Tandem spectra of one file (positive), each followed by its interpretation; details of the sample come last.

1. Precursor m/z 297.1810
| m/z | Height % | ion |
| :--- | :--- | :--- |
| 55.0548 | 3 | C4H7+ |
| 84.9601 | 2 |  |
| 97.0765 | 9 | C5H9N2+ |
| 101.0600 | 5 | C5H9O2+ |
| 112.0055 | 1 |  |
| 197.1290 | 17 | C10H17N2O2+ |
| 232.9284 | 17 |  |
| 250.9394 | 8 |  |
| 285.1266 | 1 |  |
| 297.1812 | 100 | C15H25N2O4+ (precursor) |
Call: Tentative composition C15H25N2O4+. Confidence 0.63. It comes off at 2.1 min.

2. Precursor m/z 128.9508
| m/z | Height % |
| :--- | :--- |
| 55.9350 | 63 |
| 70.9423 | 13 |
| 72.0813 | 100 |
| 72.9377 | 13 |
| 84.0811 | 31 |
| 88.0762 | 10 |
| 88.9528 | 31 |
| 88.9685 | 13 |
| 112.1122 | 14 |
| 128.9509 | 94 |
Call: Unknown. It comes off at 2.1 min.

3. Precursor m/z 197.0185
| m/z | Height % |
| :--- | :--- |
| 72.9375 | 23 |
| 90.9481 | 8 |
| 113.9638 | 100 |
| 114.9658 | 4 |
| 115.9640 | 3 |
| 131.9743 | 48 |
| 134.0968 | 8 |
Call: Reads as inorganic or metal-containing ion. Confidence 0.80. It comes off at 1.6 min.

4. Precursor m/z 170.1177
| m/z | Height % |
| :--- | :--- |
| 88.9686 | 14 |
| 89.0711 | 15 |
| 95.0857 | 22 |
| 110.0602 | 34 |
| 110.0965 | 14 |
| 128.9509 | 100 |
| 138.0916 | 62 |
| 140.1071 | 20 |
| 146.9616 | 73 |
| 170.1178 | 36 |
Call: C9H16NO2+; most likely C9H15NO2 as [M+H]+. No structure assigned. Much of the strong signal is not assigned to this ion. It comes off at 2.2 min.

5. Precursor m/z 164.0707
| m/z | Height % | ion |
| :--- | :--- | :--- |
| 82.0138 | 2 |  |
| 100.0244 | 12 |  |
| 118.0349 | 3 |  |
| 136.0760 | 30 | C8H10NO+ loss of CO |
| 139.9825 | 8 |  |
| 140.9824 | 2 |  |
| 141.0255 | 2 |  |
| 141.9788 | 2 |  |
| 146.0600 | 4 | C9H8NO+ loss of H2O |
| 164.0708 | 100 | C9H10NO2+ (precursor) |
Call: Tentative composition C9H10NO2+. This scan alone may not settle the call. Confidence 0.87. It comes off at 2.3 min.
Ranked candidates for C9H9NO2 [M+H]+: CN1CC2=C(C(=O)CC=C2)C1=O (0.13); O=CNC=Cc1ccc(O)cc1 (0.11); 4-(aziridin-1-yl)-5-methylcyclohexa-3,5-diene-1,2-dione, CC1=CC(=O)C(=O)C=C1N1CC1 (0.05); N-[(E)-2-(3-hydroxyphenyl)ethenyl]formamide, O=CNC=Cc1cccc(O)c1 (0.05); something else (0.66)

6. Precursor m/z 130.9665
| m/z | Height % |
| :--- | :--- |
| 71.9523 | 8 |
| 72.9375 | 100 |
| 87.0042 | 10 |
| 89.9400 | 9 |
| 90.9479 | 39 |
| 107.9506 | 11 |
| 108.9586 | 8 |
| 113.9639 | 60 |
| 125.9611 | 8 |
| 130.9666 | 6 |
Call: Reads as inorganic or metal-containing ion. Confidence 0.80. It comes off at 2.0 min.

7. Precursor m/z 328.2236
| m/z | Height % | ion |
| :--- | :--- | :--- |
| 70.0655 | 61 | C4H8N+ |
| 72.0812 | 5 | C4H10N+ |
| 86.0968 | 5 | C5H12N+ |
| 119.0490 | 5 | C8H7O+ |
| 136.0759 | 100 | C8H10NO+ |
| 169.1341 | 27 | C9H17N2O+ |
| 197.1286 | 13 | C10H17N2O2+ |
| 211.1452 | 5 | C11H19N2O2+ |
| 215.1395 | 20 | C10H19N2O3+ |
| 328.2227 | 5 | C16H30N3O4+ (precursor) |
Call: [M+H]+ of C16H29N3O4; a weak lead is Ile-Pro-Val, CCC(C)C(N)C(=O)N1CCCC1C(=O)NC(C(=O)O)C(C)C or something close to it. Confidence 0.52. It comes off at 2.4 min.

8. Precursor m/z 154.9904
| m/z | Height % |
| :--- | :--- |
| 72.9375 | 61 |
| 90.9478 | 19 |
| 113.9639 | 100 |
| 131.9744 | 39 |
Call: Reads as inorganic or metal-containing ion. Confidence 0.80. It comes off at 2.2 min.

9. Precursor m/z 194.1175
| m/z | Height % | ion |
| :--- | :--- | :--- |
| 58.0656 | 17 | C3H8N+ |
| 71.9522 | 7 |  |
| 111.9682 | 3 |  |
| 112.9789 | 3 |  |
| 130.9890 | 3 |  |
| 135.0441 | 56 | C8H7O2+ loss of C3H9N |
| 194.1177 | 100 | C11H16NO2+ (precursor) |
Call: [M]+ of C11H16NO2; a weak lead is (4-carboxyphenyl)methyl-trimethylazanium, C[N+](C)(C)Cc1ccc(C(=O)O)cc1 or something close to it. Confidence 0.52. It comes off at 1.6 min.
Ranked candidates for C11H16NO2 [M]+: (4-carboxyphenyl)methyl-trimethylazanium, C[N+](C)(C)Cc1ccc(C(=O)O)cc1 (0.48); (3-carboxyphenyl)methyl-trimethylazanium, C[N+](C)(C)Cc1cccc(C(=O)O)c1 (0.06); something else (0.46)

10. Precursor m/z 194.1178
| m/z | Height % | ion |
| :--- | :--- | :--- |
| 58.0657 | 18 | C3H8N+ |
| 71.9522 | 9 |  |
| 111.9686 | 7 |  |
| 112.9787 | 6 |  |
| 129.9789 | 3 |  |
| 130.9890 | 3 |  |
| 135.0442 | 63 | C8H7O2+ loss of C3H9N |
| 194.1178 | 100 | C11H16NO2+ (precursor) |
Call: C11H16NO2+; most likely C11H16NO2 as [M]+. No structure assigned. Confidence 0.81. It comes off at 2.1 min.
Ranked candidates for C11H16NO2 [M]+: (4-carboxyphenyl)methyl-trimethylazanium, C[N+](C)(C)Cc1ccc(C(=O)O)cc1 (0.48); (3-carboxyphenyl)methyl-trimethylazanium, C[N+](C)(C)Cc1cccc(C(=O)O)c1 (0.03); something else (0.49)

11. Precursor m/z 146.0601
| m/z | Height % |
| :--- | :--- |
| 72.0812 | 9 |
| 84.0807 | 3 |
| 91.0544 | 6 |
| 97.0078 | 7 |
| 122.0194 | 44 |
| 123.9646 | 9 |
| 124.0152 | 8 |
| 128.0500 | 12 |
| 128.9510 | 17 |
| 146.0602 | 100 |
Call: Ion formula C9H8NO+; adduct and structure open. It comes off at 2.3 min.

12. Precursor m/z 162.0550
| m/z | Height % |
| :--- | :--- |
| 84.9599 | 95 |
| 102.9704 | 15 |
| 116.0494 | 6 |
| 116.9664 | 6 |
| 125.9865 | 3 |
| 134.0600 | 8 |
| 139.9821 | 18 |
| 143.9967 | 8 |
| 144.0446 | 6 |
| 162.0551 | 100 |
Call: Tentative composition C9H8NO2+. Much of the strong signal is not assigned to this ion. It comes off at 1.6 min.

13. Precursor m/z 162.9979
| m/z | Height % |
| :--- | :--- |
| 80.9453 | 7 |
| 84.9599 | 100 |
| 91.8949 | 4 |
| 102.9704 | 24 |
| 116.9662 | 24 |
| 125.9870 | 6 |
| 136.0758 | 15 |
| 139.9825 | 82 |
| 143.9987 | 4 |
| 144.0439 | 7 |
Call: Reads as inorganic or metal-containing ion. Confidence 0.80. It comes off at 1.9 min.

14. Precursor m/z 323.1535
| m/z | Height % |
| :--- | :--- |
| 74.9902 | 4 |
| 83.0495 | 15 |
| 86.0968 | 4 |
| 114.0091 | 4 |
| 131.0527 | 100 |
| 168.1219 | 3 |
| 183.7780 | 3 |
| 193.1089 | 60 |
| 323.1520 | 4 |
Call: Tentative formulas, best first: C15H23N4O2S+ 0.74. If right, neutral C15H22N4O2S, [M+H]+. Assuming C15H23N4O2S+: main product ions: 193.1089 C9H13N4O+, 131.0527 C6H11OS+, 86.0968 C5H12N+, 83.0495 C5H7O+, 74.9902 C2H3OS+. It comes off at 2.3 min.

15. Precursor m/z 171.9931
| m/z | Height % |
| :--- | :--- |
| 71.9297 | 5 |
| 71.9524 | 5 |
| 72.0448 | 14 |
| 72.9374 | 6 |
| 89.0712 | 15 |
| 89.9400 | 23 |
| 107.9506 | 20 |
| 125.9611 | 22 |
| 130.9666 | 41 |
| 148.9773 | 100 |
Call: Reads as inorganic or metal-containing ion. Confidence 0.80. It comes off at 2.0 min.

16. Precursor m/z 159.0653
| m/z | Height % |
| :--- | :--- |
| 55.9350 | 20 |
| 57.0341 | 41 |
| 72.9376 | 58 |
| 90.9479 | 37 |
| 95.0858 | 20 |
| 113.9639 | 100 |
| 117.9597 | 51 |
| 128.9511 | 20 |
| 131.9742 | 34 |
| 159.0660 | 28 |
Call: Tentative composition C7H11O4+. This spectrum alone may not be enough to confirm it. Much of the strong signal is not assigned to this ion. It comes off at 2.0 min.

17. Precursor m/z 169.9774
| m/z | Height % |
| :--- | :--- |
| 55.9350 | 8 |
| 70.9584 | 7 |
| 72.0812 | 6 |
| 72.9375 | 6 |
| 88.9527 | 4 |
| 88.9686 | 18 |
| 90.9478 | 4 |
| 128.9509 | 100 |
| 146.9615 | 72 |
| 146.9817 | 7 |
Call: Reads as inorganic or metal-containing ion. Confidence 0.80. It comes off at 2.1 min.

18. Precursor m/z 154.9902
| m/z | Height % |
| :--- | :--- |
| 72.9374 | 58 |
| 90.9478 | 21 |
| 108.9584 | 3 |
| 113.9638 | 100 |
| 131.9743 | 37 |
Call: Reads as inorganic or metal-containing ion. Confidence 0.80. It comes off at 1.6 min.

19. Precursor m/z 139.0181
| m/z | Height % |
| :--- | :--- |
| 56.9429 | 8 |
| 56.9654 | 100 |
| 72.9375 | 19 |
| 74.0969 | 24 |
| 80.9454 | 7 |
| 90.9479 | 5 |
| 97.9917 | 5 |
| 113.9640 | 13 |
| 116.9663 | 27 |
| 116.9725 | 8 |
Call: Reads as inorganic or metal-containing ion. Confidence 0.80. It comes off at 2.2 min.

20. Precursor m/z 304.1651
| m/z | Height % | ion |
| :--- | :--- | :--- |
| 72.0813 | 100 | C4H10N+ |
| 77.9666 | 7 |  |
| 86.0969 | 9 | C5H12N+ |
| 159.0924 | 41 | C10H11N2+ |
| 188.0711 | 79 | C11H10NO2+ |
| 205.0969 | 66 | C11H13N2O2+ loss of C5H9NO |
| 213.9713 | 8 |  |
| 227.8993 | 8 |  |
| 287.1409 | 15 |  |
| 304.1695 | 15 | C16H22N3O3+ (precursor) |
Call: Likely Val-trp, CC(C)C(N)C(=O)NC(Cc1c[nH]c2ccccc12)C(=O)O or a close isomer (C16H21N3O3, [M+H]+). Likely class: Carboxylic acids and derivatives. Confidence 0.85. It comes off at 2.3 min.
Ranked candidates for C16H21N3O3 [M+H]+: Val-trp, CC(C)C(N)C(=O)NC(Cc1c[nH]c2ccccc12)C(=O)O (0.85); something else (0.15)

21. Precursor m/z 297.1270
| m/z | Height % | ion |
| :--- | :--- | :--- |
| 84.9600 | 7 |  |
| 120.0809 | 100 | C8H10N+ |
| 121.0846 | 4 |  |
| 150.0586 | 12 | C5H12NO2S+ |
| 186.9231 | 4 |  |
| 204.9338 | 8 |  |
| 232.9291 | 28 |  |
| 250.9394 | 14 |  |
Call: Likely H-Phe-Met-OH, CSCCC(NC(=O)C(N)Cc1ccccc1)C(=O)O or a close isomer (C14H20N2O3S, [M+H]+). Likely class: Carboxylic acids and derivatives. Confidence 0.73. It comes off at 2.2 min.
Ranked candidates for C14H20N2O3S [M+H]+: H-Phe-Met-OH, CSCCC(NC(=O)C(N)Cc1ccccc1)C(=O)O (0.73); something else (0.27)

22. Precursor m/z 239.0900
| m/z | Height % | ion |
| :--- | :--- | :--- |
| 84.9603 | 3 |  |
| 116.0551 | 3 |  |
| 135.0807 | 20 | C9H11O+ |
| 149.0957 | 5 | C10H13O+ loss of C2H2O4 |
| 151.0757 | 14 | C9H11O2+ loss of C3H4O3 |
| 156.8023 | 3 |  |
| 193.0862 | 100 | C11H13O3+ loss of CH2O2 |
| 194.1280 | 3 |  |
Call: C12H15O5+; most likely C12H14O5 as [M+H]+. No structure assigned. Confidence 0.85. It comes off at 2.0 min.

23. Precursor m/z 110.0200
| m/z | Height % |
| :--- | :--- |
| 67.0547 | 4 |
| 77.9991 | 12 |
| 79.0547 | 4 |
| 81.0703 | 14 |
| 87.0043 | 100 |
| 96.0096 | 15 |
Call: Likely magnesium adduct ion: MgC2H4N3O+. This scan alone may not settle the call. Confidence 0.90. It comes off at 2.3 min.

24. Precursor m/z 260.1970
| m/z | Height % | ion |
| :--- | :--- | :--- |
| 84.0811 | 100 | C5H10N+ |
| 86.0968 | 10 | C5H12N+ |
| 99.0246 | 7 |  |
| 110.0716 | 9 | C5H8N3+ |
| 116.0798 | 7 |  |
| 129.1023 | 17 | C6H13N2O+ |
| 147.1122 | 13 | C6H15N2O2+ |
| 216.1136 | 37 |  |
| 242.0923 | 13 |  |
| 260.1934 | 9 |  |
Call: Likely H-Lys-Leu-OH, CC(C)CC(NC(=O)C(N)CCCCN)C(=O)O or a close isomer (C12H25N3O3, [M+H]+). Likely class: Carboxylic acids and derivatives. Confidence 0.88. It comes off at 2.3 min.
Ranked candidates for C12H25N3O3 [M+H]+: H-Lys-Leu-OH, CC(C)CC(NC(=O)C(N)CCCCN)C(=O)O (0.27); Lysyl-Isoleucine, CCC(C)C(NC(=O)C(N)CCCCN)C(=O)O (0.04); something else (0.69)

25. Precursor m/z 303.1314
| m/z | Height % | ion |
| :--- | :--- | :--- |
| 72.0814 | 3 | C4H10N+ |
| 84.0809 | 2 | C5H10N+ |
| 86.0966 | 14 | C5H12N+ |
| 98.9675 | 3 |  |
| 130.8783 | 3 |  |
| 143.1180 | 4 | C7H15N2O+ |
| 157.1342 | 4 | C8H17N2O+ |
| 185.1287 | 5 | C9H17N2O2+ |
| 205.8186 | 3 |  |
| 303.1319 | 100 | C14H20N2NaO4+ (precursor) |
Call: Tentative composition C14H20N2NaO4+. This ion alone may not settle the call. Confidence 0.78. It comes off at 2.2 min.

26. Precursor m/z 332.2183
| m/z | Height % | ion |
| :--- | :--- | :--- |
| 72.0813 | 17 | C4H10N+ |
| 74.0605 | 12 | C3H8NO+ |
| 86.0968 | 4 |  |
| 101.0712 | 15 | C4H9N2O+ |
| 109.8708 | 3 |  |
| 129.1027 | 7 | C6H13N2O+ |
| 173.1286 | 100 | C8H17N2O2+ |
| 174.1321 | 4 |  |
| 201.1241 | 19 | C9H17N2O3+ |
Call: C15H30N3O5+; most likely C15H29N3O5 as [M+H]+. No structure assigned. Likely class: Carboxylic acids and derivatives. Confidence 0.99. It comes off at 2.1 min.
Ranked candidates for C15H29N3O5 [M+H]+: Thr-Val-Leu, CC(C)CC(NC(=O)C(NC(=O)C(N)C(C)O)C(C)C)C(=O)O (0.21); Thr-Val-Ile, CCC(C)C(NC(=O)C(NC(=O)C(N)C(C)O)C(C)C)C(=O)O (0.09); something else (0.70)

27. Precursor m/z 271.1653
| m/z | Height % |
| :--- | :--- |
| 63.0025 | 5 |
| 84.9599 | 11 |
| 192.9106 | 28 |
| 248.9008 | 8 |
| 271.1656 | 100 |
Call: Reads as inorganic or metal-containing ion. This scan alone may not settle the call. Confidence 0.78. It comes off at 1.9 min.

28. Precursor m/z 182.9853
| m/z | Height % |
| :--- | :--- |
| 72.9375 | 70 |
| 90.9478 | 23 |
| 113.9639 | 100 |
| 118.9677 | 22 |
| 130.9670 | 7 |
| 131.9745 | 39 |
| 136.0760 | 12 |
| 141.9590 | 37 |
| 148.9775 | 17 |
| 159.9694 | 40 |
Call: Reads as inorganic or metal-containing ion. Confidence 0.80. It comes off at 2.1 min.

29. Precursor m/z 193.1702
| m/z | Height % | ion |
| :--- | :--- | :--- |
| 58.0657 | 13 | C3H8N+ |
| 71.0860 | 17 | C5H11+ |
| 111.9685 | 7 |  |
| 123.0918 | 100 | C7H11N2+ loss of C5H10 |
| 124.0954 | 4 |  |
| 133.1012 | 8 | C10H13+ loss of C2H8N2 |
| 135.0442 | 38 |  |
| 146.0600 | 7 |  |
| 147.0637 | 20 |  |
| 193.1702 | 90 | C12H21N2+ (precursor) |
Call: Tentative composition C12H21N2+. Confidence 0.88. It comes off at 2.3 min.

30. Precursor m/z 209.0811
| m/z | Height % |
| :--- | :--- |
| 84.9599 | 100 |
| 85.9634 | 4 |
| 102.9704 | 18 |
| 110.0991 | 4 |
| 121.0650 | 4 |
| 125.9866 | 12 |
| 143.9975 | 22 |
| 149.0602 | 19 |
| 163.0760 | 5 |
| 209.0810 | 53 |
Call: Tentative composition C11H13O4+. This scan alone may not settle the call. Much of the strong signal is not assigned to this ion. It comes off at 2.1 min.

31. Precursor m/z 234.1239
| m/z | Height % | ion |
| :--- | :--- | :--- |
| 91.9125 | 3 |  |
| 171.0916 | 6 | C11H11N2+ loss of CH5NO2 |
| 192.0483 | 3 |  |
| 198.1024 | 15 | C12H12N3+ loss of 2 H2O |
| 201.0238 | 4 |  |
| 216.0484 | 11 |  |
| 216.1136 | 99 | C12H14N3O+ loss of H2O |
| 219.0349 | 5 |  |
| 234.1241 | 100 | C12H16N3O2+ (precursor) |
Call: Tentative composition C12H16N3O2+. Confidence 0.62. It comes off at 2.3 min.

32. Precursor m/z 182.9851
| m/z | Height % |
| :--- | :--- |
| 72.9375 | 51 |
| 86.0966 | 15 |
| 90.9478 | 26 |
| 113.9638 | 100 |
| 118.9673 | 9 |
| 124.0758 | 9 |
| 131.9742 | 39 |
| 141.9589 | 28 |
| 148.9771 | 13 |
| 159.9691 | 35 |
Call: Reads as inorganic or metal-containing ion. Confidence 0.80. It comes off at 1.6 min.

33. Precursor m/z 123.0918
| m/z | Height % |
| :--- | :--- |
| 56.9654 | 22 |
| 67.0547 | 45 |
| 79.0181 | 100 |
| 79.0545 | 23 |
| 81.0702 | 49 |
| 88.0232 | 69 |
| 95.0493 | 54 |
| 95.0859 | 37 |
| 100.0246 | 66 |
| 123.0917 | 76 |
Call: Tentative composition C7H11N2+. This scan alone may not settle the call. It comes off at 2.4 min.

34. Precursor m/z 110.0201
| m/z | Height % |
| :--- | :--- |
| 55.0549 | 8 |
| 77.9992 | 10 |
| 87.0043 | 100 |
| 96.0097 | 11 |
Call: Likely magnesium adduct ion: MgC2H4N3O+. This scan alone may not settle the call. Confidence 0.90. It comes off at 1.8 min.

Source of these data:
Species: Rattus norvegicus
Acquired on: Q Exactive
Preparation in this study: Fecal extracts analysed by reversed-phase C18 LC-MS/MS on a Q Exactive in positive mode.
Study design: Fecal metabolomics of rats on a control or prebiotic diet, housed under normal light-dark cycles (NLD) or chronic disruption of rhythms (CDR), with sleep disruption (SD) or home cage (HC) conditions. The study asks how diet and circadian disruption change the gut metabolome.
Setting: normal light-dark cycle
Material: feces
Treatment: control diet
Title: ONR Primary - Rat - fecal
Keywords: ONR, Stool, metabolomics, sleep, GNPS
Accession: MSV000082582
